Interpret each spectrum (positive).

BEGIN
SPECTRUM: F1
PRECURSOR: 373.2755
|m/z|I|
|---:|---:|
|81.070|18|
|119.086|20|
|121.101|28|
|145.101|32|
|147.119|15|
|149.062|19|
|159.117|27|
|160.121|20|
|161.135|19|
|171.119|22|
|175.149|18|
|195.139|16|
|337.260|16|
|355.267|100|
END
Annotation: Composition C24H37O3+; not identified further. It comes off at 3.5 min.

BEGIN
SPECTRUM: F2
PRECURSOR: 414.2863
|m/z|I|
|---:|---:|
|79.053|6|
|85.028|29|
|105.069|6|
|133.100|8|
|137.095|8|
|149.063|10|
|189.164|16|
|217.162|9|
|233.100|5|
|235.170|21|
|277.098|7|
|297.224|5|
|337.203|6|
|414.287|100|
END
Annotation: Ion formula probably C22H40NO6+. It comes off at 3.4 min.

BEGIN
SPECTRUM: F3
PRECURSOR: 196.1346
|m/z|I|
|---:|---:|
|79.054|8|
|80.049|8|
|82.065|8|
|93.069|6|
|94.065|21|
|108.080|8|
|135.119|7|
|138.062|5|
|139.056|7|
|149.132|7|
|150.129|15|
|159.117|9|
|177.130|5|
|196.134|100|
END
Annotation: Ion formula probably C11H18NO2+. It comes off at 3.5 min.

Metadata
Organism: Homo sapiens
Mass spectrometer: maXis
Cesarean delivery: No
Clinical group: rotavirus vaccine responder
Material: stool
Treatment: antibiotic use: Never
Extract: 90% ethanol
Study: CMI - UVA Fecal Metabolomics Rotavirus Dataset
